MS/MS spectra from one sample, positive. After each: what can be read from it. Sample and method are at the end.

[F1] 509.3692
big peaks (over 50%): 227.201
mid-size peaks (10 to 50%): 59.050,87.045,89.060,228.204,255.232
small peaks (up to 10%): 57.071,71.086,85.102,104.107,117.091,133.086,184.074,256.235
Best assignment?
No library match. Formula: undetermined. Fragments with one fitting formula: 117.091 C6H13O2+, 104.107 C5H14NO+, 89.060 C4H9O2+, 87.045 C4H7O2+, 71.086 C5H11+. Often a marker: 89.060 (polyethylene glycol unit); isomers are possible. Elutes at 27.9 min.

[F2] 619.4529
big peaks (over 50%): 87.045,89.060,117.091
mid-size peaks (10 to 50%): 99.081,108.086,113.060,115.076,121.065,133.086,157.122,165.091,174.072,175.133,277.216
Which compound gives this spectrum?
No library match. Formula: undetermined. Fragments with one fitting formula: 121.065 C8H9O+, 117.091 C6H13O2+, 115.076 C6H11O2+, 113.060 C6H9O2+, 99.081 C6H11O+, 89.060 C4H9O2+, 87.045 C4H7O2+. Often a marker: 89.060 (polyethylene glycol unit); isomers are possible. Elutes at 27.8 min.

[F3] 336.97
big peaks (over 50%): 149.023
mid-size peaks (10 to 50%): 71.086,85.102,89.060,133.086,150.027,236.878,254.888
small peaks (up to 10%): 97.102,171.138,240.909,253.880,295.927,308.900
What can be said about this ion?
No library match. Formula: undetermined. Fragments with one fitting formula: 89.060 C4H9O2+, 85.102 C6H13+, 71.086 C5H11+. Often a marker: 89.060 (polyethylene glycol unit); isomers are possible. Elutes at 27.9 min.

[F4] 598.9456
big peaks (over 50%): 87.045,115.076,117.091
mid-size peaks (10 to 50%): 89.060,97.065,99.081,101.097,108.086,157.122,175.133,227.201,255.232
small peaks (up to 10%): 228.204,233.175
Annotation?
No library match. Formula: undetermined. Fragments with one fitting formula: 117.091 C6H13O2+, 115.076 C6H11O2+, 101.097 C6H13O+, 99.081 C6H11O+, 97.065 C6H9O+, 89.060 C4H9O2+, 87.045 C4H7O2+. Elutes at 27.8 min.

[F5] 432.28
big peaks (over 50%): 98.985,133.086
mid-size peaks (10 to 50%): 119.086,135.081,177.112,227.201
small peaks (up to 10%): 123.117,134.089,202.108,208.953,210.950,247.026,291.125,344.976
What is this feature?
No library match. Formula: undetermined. Fragments with one fitting formula: 135.081 C9H11O+, 119.086 C9H11+. Elutes at 27.9 min.

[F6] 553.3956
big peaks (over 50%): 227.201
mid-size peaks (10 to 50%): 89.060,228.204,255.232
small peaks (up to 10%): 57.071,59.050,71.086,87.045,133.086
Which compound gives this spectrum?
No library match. Formula: undetermined. Fragments with one fitting formula: 89.060 C4H9O2+, 59.050 C3H7O+. Often a marker: 89.060 (polyethylene glycol unit); isomers are possible. Elutes at 27.8 min.

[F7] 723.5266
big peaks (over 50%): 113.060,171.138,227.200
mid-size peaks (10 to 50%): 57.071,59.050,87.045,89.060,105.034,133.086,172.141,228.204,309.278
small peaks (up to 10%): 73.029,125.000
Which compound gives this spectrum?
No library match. Formula: undetermined. Fragments with one fitting formula: 113.060 C6H9O2+, 89.060 C4H9O2+, 87.045 C4H7O2+, 73.029 C3H5O2+, 59.050 C3H7O+, 57.071 C4H9+. Often a marker: 89.060 (polyethylene glycol unit); isomers are possible. Elutes at 27.9 min.

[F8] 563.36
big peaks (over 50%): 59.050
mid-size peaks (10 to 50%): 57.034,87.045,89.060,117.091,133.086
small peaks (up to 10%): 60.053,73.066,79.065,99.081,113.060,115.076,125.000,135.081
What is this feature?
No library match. Formula: undetermined. Fragments with one fitting formula: 117.091 C6H13O2+, 115.076 C6H11O2+, 99.081 C6H11O+, 89.060 C4H9O2+, 87.045 C4H7O2+, 73.066 C4H9O+, 59.050 C3H7O+. Often a marker: 89.060 (polyethylene glycol unit); isomers are possible. Elutes at 27.8 min.

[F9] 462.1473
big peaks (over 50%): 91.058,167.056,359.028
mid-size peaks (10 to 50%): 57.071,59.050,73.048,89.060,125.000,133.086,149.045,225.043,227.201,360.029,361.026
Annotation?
Reads as siloxane background ion. This scan alone may not settle the call. Elutes at 27.8 min.

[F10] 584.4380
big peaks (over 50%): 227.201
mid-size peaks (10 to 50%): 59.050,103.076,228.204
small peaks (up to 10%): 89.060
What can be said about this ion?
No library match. Formula: undetermined. Fragments with one fitting formula: 103.076 C5H11O2+, 59.050 C3H7O+. Elutes at 27.8 min.

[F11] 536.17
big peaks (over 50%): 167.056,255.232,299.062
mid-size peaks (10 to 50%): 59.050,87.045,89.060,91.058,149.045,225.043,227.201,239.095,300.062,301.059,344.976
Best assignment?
Reads as siloxane background ion. Elutes at 27.8 min.

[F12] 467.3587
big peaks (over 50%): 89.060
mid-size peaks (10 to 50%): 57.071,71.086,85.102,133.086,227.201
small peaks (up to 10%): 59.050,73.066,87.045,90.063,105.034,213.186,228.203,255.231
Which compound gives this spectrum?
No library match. Formula: undetermined. Fragments with one fitting formula: 89.060 C4H9O2+, 87.045 C4H7O2+, 85.102 C6H13+, 73.066 C4H9O+, 71.086 C5H11+, 59.050 C3H7O+. Often a marker: 89.060 (polyethylene glycol unit); isomers are possible. Elutes at 27.8 min.

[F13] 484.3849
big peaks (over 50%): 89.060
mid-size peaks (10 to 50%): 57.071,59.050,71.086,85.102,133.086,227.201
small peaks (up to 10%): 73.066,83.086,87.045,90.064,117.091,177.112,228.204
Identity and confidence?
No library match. Formula: undetermined. Fragments with one fitting formula: 117.091 C6H13O2+, 89.060 C4H9O2+, 87.045 C4H7O2+, 85.102 C6H13+, 73.066 C4H9O+, 71.086 C5H11+. Often a marker: 89.060 (polyethylene glycol unit); isomers are possible. Elutes at 27.8 min.

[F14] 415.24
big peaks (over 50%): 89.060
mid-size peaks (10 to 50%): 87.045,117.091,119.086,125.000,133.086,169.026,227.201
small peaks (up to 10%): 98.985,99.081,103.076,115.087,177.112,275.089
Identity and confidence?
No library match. Formula: undetermined. Fragments with one fitting formula: 119.086 C9H11+, 117.091 C6H13O2+, 115.087 C5H11N2O+, 103.076 C5H11O2+, 99.081 C6H11O+, 89.060 C4H9O2+, 87.045 C4H7O2+. Often a marker: 89.060 (polyethylene glycol unit); isomers are possible. Elutes at 27.8 min.

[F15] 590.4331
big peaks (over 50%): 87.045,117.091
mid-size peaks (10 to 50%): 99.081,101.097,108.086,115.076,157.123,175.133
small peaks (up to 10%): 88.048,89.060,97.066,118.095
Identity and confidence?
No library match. Formula: undetermined. Fragments with one fitting formula: 157.123 C9H17O2+, 117.091 C6H13O2+, 115.076 C6H11O2+, 101.097 C6H13O+, 99.081 C6H11O+, 97.066 C6H9O+, 89.060 C4H9O2+, 87.045 C4H7O2+. Elutes at 27.9 min.

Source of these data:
Organism or sample type: Theonella swinhoei
Mass spectrometer: Q Exactive
Material: whole sponge
Strain: yellow chemotype
Project: Theonella swinhoei (yellow chemotype) and Entotheonella enriched cell fractions
